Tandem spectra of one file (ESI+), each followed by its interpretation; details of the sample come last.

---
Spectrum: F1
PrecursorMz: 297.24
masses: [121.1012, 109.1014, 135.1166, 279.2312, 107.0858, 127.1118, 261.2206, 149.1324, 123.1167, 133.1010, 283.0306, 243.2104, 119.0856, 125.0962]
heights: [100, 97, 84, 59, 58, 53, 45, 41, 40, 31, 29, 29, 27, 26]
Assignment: Not annotated. Eluted at 4.9 min.

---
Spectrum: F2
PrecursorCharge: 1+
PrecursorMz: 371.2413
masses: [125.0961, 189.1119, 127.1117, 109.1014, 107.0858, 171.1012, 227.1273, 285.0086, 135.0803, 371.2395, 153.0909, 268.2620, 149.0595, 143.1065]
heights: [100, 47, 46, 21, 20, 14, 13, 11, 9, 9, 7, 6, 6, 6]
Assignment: Low-mass fragments fit 171.1012 C9H15O3+, 143.1065 C8H15O2+, 135.0803 C9H11O+, 127.1117 C8H15O+, 125.0961 C8H13O+, 109.1014 C8H13+, 107.0858 C8H11+. Eluted at 4.9 min.

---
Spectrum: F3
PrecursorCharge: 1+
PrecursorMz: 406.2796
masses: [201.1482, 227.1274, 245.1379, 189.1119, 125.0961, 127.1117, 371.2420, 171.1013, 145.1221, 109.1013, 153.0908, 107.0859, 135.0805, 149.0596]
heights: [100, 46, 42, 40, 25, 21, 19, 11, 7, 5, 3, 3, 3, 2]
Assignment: Low-mass fragments fit 171.1013 C9H15O3+, 145.1221 C8H17O2+, 127.1117 C8H15O+, 125.0961 C8H13O+. Eluted at 4.9 min.

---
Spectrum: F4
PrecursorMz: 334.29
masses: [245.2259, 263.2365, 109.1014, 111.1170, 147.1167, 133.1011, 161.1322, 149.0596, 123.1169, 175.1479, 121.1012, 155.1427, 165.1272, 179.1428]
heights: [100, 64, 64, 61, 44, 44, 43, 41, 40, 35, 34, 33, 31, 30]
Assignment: Low-mass fragments fit 133.1011 C10H13+, 123.1169 C9H15+, 111.1170 C8H15+, 109.1014 C8H13+. Eluted at 5.0 min.

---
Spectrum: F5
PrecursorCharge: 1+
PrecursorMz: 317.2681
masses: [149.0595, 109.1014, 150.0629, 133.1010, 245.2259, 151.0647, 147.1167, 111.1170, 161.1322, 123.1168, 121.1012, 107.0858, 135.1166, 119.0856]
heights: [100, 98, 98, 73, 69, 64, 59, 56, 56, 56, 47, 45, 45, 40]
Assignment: Low-mass fragments fit 111.1170 C8H15+, 109.1014 C8H13+, 107.0858 C8H11+. Eluted at 5.0 min.

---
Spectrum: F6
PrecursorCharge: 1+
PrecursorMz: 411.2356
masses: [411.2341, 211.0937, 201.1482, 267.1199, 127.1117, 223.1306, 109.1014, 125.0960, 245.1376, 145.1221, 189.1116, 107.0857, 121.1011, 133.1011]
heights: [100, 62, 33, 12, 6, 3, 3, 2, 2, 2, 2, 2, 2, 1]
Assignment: Low-mass fragments fit 127.1117 C8H15O+. Eluted at 5.0 min.

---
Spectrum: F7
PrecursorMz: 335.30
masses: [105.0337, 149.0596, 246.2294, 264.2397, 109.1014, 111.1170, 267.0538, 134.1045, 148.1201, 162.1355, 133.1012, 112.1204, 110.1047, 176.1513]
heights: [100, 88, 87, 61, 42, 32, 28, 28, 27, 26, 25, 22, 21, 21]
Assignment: Low-mass fragments fit 133.1012 C10H13+, 111.1170 C8H15+, 109.1014 C8H13+. Eluted at 5.0 min.

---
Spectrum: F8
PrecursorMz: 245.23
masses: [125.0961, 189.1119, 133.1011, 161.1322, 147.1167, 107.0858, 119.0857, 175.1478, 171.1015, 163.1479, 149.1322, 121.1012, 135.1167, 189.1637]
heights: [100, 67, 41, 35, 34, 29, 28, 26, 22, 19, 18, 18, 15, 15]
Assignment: Not annotated. Eluted at 5.0 min.

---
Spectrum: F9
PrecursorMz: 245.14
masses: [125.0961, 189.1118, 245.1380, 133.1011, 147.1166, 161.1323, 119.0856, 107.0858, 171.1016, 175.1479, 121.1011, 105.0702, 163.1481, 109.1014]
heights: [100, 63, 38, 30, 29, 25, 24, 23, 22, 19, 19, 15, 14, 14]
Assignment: Low-mass fragments fit 171.1016 C9H15O3+, 163.1481 C12H19+, 125.0961 C8H13O+, 109.1014 C8H13+, 107.0858 C8H11+. Eluted at 5.0 min.

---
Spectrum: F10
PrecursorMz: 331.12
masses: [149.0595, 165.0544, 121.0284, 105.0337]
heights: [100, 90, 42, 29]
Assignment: Unassigned. Eluted at 5.0 min.

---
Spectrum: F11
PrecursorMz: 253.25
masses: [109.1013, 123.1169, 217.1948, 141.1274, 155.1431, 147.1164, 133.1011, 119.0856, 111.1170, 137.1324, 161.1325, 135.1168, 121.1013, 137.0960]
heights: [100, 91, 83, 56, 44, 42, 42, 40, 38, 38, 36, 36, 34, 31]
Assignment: Unassigned. Eluted at 5.0 min.

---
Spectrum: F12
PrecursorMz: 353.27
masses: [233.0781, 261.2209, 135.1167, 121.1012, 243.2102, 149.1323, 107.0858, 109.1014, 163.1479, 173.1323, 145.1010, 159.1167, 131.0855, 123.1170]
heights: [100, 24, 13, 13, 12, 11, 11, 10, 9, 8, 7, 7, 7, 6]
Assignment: Low-mass fragments fit 163.1479 C12H19+, 149.1323 C11H17+, 145.1010 C11H13+, 135.1167 C10H15+, 131.0855 C10H11+, 123.1170 C9H15+, 109.1014 C8H13+, 107.0858 C8H11+. Eluted at 5.0 min.

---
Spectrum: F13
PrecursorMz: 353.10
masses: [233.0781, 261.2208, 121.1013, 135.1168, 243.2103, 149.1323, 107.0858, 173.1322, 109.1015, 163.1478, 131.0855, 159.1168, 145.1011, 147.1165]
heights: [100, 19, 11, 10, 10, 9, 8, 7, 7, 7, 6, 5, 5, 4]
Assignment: Low-mass fragments fit 159.1168 C12H15+, 149.1323 C11H17+, 135.1168 C10H15+, 131.0855 C10H11+, 109.1015 C8H13+, 107.0858 C8H11+. Eluted at 5.0 min.

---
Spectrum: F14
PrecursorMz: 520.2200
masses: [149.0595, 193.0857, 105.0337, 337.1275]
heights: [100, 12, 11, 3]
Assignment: No confident match or formula. Eluted at 5.0 min.

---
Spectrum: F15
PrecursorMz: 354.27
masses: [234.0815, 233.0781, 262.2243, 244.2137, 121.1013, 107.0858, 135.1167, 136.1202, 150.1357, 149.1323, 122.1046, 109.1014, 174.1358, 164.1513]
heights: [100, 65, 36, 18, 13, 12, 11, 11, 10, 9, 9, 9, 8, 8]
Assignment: The ion is C21H37O4+. What was isolated is the M+1 isotope of that ion. Eluted at 5.0 min.

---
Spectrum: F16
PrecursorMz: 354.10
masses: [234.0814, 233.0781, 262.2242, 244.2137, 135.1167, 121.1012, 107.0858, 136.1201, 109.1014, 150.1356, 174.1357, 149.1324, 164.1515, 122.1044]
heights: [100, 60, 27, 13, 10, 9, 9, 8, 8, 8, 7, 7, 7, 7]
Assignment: Low-mass fragments fit 149.1324 C11H17+, 135.1167 C10H15+, 109.1014 C8H13+, 107.0858 C8H11+. Eluted at 5.0 min.

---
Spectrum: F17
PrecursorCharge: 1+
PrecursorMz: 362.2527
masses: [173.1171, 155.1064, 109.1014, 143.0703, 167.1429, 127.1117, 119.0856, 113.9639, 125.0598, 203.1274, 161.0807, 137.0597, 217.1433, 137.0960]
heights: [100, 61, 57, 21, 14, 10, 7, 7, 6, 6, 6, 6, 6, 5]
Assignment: Low-mass fragments fit 173.1171 C9H17O3+, 167.1429 C11H19O+, 161.0807 C7H13O4+, 155.1064 C9H15O2+, 143.0703 C7H11O3+, 137.0960 C9H13O+, 127.1117 C8H15O+, 125.0598 C7H9O2+, 119.0856 C9H11+, 109.1014 C8H13+. Eluted at 5.0 min.

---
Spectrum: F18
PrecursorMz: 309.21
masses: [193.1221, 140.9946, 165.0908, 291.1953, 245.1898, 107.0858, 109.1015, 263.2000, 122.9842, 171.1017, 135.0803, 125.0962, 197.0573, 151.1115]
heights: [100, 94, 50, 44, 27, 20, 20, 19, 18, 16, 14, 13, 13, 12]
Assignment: Low-mass fragments fit 109.1015 C8H13+, 107.0858 C8H11+. Eluted at 5.0 min.

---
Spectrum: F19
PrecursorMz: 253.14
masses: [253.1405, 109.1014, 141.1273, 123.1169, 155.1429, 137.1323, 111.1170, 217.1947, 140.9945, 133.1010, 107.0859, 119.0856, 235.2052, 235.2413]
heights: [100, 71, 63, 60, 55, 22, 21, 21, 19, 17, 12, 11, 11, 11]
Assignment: Low-mass fragments fit 155.1429 C10H19O+, 141.1273 C9H17O+, 137.1323 C10H17+, 123.1169 C9H15+, 111.1170 C8H15+, 109.1014 C8H13+. Eluted at 5.0 min.

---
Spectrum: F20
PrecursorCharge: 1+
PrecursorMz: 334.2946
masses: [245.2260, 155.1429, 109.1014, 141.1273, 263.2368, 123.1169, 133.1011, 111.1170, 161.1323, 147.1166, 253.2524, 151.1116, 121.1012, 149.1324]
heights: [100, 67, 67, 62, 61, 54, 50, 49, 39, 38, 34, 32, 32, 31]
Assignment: Low-mass fragments fit 133.1011 C10H13+, 123.1169 C9H15+, 111.1170 C8H15+, 109.1014 C8H13+. Eluted at 5.1 min.

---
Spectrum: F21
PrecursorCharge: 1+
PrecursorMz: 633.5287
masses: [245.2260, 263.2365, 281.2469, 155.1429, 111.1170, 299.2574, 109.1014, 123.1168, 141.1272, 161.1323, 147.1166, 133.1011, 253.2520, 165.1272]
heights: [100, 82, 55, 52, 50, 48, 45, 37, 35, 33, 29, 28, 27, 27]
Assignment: Low-mass fragments fit 165.1272 C11H17O+, 161.1323 C12H17+, 155.1429 C10H19O+, 147.1166 C11H15+, 141.1272 C9H17O+, 133.1011 C10H13+, 123.1168 C9H15+, 111.1170 C8H15+, 109.1014 C8H13+. Eluted at 5.1 min.

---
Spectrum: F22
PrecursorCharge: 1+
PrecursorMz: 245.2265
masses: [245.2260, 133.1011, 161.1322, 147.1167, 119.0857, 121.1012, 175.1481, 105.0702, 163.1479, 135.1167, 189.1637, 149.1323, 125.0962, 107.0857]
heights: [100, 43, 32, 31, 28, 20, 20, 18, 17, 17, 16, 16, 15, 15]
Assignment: Low-mass fragments fit 163.1479 C12H19+, 161.1322 C12H17+, 149.1323 C11H17+, 147.1167 C11H15+, 135.1167 C10H15+, 133.1011 C10H13+, 119.0857 C9H11+, 107.0857 C8H11+, 105.0702 C8H9+. Eluted at 5.1 min.

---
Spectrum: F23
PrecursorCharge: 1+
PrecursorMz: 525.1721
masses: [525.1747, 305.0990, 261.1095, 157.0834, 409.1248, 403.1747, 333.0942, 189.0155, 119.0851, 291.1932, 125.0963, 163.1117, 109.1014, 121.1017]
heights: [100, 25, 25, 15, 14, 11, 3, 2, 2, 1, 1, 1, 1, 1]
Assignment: Low-mass fragments fit 119.0851 C9H11+. Eluted at 5.1 min.

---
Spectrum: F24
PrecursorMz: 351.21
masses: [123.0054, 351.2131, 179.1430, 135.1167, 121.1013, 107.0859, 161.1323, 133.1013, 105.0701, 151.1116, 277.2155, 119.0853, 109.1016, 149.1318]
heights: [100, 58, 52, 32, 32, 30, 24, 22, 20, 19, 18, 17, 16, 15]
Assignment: Low-mass fragments fit 161.1323 C12H17+, 151.1116 C10H15O+, 149.1318 C11H17+, 135.1167 C10H15+, 133.1013 C10H13+, 119.0853 C9H11+, 109.1016 C8H13+, 107.0859 C8H11+, 105.0701 C8H9+. Eluted at 5.1 min.

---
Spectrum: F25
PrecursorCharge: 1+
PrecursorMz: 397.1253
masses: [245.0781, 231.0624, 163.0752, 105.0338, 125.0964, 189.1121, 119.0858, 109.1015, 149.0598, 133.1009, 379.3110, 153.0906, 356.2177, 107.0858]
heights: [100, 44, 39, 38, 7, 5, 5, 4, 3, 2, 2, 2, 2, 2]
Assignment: Low-mass fragments fit 125.0964 C8H13O+, 119.0858 C9H11+. Eluted at 5.1 min.

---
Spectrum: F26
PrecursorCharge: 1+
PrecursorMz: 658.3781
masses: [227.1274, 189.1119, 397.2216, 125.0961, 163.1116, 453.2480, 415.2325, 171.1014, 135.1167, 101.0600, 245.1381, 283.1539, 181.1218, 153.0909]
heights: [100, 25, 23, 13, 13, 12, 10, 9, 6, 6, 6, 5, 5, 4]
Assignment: Low-mass fragments fit 171.1014 C9H15O3+, 163.1116 C11H15O+, 135.1167 C10H15+, 125.0961 C8H13O+, 101.0600 C5H9O2+. Eluted at 5.1 min.

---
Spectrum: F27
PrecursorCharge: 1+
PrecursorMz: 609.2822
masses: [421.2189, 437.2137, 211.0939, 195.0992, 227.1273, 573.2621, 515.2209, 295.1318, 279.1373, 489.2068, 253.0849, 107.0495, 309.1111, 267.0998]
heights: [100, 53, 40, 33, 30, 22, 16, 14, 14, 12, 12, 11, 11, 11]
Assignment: Low-mass fragments fit 107.0495 C7H7O+. Eluted at 5.1 min.

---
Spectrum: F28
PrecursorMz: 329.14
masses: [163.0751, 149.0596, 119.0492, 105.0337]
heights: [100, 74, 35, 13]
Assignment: No annotation. Eluted at 5.1 min.

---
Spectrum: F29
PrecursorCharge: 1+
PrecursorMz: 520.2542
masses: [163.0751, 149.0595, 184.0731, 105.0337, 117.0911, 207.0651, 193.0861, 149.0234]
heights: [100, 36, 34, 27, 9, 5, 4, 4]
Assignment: Low-mass fragments fit 117.0911 C6H13O2+. Eluted at 5.1 min.

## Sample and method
Organisms in the study include: Homo sapiens, Felis catus
Instrument: qExactive
Extract: 70% methanol swab extract
Method: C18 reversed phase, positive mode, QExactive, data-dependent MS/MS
Project: Fermentation Festival Samples GNPS
